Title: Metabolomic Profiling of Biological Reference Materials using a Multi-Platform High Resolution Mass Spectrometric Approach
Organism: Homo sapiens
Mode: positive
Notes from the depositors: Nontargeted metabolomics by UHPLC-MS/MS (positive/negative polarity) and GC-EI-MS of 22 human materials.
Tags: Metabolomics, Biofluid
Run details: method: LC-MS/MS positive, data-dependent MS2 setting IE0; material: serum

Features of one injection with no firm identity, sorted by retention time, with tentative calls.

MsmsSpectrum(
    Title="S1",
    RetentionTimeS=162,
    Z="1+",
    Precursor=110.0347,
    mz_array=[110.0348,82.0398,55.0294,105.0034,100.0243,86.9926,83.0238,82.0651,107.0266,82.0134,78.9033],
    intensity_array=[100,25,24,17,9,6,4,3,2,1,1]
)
Best ion formula, uncertain: C4H4N3O+. The call may need more than this one scan. Estimated probability 0.84.
Fragment ions: m/z 55.0294 C2H3N2+ loss of C2HNO | m/z 82.0398 C3H4N3+ loss of CO | m/z 83.0238 C3H3N2O+ loss of HCN | m/z 110.0348 C4H4N3O+ precursor
Structure candidates for C4H3N3O [M+H]+, most likely first: 5-isocyanato-1H-imidazole, O=C=Nc1cnc[nH]1: 6% | 1,3,5-triazepin-6-one, O=c1cncncn1: 5% | 1,3,5-triazine-2-carbaldehyde, O=Cc1ncncn1: 3% | other: 86%

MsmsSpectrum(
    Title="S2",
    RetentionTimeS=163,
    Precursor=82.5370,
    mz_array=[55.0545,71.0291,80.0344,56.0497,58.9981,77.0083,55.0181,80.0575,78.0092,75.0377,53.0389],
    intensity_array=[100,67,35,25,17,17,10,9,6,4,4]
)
Formula: undetermined. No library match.

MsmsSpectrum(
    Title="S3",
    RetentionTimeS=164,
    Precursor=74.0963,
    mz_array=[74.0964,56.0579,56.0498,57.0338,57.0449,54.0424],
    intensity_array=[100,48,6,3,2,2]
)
Composition C4H12N+; not identified further.

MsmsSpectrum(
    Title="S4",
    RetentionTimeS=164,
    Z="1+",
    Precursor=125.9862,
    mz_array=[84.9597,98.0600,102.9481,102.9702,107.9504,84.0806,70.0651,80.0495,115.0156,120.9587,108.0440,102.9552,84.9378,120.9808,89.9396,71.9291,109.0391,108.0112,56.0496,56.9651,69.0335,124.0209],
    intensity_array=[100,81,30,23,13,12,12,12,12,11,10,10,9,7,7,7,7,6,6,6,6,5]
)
Reads as inorganic or metal-containing ion. Estimated probability 0.80.

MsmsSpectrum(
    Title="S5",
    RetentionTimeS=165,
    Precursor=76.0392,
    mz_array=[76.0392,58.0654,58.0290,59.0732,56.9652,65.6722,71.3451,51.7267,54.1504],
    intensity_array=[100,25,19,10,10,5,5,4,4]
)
Ion C2H6NO2+, likely [M+H]+ of C2H5NO2; structure open.

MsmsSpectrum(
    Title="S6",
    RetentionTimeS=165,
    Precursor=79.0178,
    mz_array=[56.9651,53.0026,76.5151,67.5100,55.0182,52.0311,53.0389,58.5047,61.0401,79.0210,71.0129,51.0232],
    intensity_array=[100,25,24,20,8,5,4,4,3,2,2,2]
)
Composition C5H3O+; not identified further. This ion alone may not settle the call. Some main peaks are unassigned, so the spectrum may be mixed.

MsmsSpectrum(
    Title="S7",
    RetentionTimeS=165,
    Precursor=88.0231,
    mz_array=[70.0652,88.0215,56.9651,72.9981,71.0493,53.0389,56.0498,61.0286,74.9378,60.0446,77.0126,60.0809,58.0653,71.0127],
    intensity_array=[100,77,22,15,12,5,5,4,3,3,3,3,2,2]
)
Formula: undetermined. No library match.

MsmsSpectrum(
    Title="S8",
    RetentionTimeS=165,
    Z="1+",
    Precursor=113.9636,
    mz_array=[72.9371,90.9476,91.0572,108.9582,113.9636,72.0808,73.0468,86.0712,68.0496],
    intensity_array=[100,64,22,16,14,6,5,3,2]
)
Probably not a sample metabolite as such: iron adduct ion, FeC2H4NO+. Estimated probability 0.97.

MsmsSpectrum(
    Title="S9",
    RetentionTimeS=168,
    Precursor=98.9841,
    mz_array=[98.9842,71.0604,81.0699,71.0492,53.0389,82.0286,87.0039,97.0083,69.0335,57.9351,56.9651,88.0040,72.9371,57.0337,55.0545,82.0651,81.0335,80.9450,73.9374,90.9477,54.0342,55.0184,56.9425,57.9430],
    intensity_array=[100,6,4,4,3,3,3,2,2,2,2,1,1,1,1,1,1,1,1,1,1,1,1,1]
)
Formula: undetermined. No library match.

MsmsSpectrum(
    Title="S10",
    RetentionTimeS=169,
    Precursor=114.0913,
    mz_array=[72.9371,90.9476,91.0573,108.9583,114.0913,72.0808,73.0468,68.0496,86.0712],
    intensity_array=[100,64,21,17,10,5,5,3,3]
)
Best ion formula, uncertain: C6H12NO+. Some main peaks are unassigned, so the spectrum may be mixed.

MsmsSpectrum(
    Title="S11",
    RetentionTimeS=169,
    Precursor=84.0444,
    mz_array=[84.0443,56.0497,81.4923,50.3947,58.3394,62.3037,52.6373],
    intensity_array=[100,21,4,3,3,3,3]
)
Ion C4H6NO+, likely [M+H]+ of C4H5NO; structure open. A better scan would help confirm this. Estimated probability 0.82.
Fragment ions: m/z 56.0497 C3H6N+ loss of CO | m/z 84.0443 C4H6NO+ precursor
Structure candidates for C4H5NO [M+H]+, most likely first: 3-methylideneazetidin-2-one, C=C1CNC1=O: 5% | allyl isocyanate, C=CCN=C=O: 4% | 3-ethenylaziridin-2-one, C=CC1NC1=O: 3% | other: 88%

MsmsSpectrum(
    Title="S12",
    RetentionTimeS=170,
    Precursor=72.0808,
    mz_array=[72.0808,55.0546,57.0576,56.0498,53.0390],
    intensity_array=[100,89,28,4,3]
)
Composition C4H10N+; not identified further. Estimated probability 1.00.
Fragment ions: m/z 55.0546 C4H7+ loss of NH3 | m/z 56.0498 C3H6N+ loss of CH4 | m/z 72.0808 C4H10N+ precursor

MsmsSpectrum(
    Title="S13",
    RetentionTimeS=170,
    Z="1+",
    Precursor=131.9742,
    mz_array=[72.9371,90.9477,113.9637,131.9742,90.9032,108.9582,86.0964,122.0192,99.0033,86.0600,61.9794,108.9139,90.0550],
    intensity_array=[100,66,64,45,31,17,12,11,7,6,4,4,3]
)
Probably not a sample metabolite as such: iron adduct ion, FeC2H6NO2+. Estimated probability 0.97.

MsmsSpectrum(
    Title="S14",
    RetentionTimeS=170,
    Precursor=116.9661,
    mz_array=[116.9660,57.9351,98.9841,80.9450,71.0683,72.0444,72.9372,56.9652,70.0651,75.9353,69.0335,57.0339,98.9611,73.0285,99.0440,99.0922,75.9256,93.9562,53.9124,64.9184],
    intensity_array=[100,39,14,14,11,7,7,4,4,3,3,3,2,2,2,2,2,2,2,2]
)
Reads as inorganic or metal-containing ion. Estimated probability 0.80.

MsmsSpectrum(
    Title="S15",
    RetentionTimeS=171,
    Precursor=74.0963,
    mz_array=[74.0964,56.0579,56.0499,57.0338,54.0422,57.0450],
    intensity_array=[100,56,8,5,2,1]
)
Composition C4H12N+; not identified further.

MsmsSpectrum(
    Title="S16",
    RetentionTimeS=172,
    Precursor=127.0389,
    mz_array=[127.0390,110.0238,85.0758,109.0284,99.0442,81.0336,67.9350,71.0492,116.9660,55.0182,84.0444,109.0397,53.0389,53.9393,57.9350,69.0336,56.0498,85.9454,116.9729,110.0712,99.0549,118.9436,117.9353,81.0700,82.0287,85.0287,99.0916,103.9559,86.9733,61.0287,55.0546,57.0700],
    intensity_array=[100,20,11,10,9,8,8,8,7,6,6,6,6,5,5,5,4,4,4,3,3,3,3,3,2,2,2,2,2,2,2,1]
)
Composition C6H7O3+; not identified further.
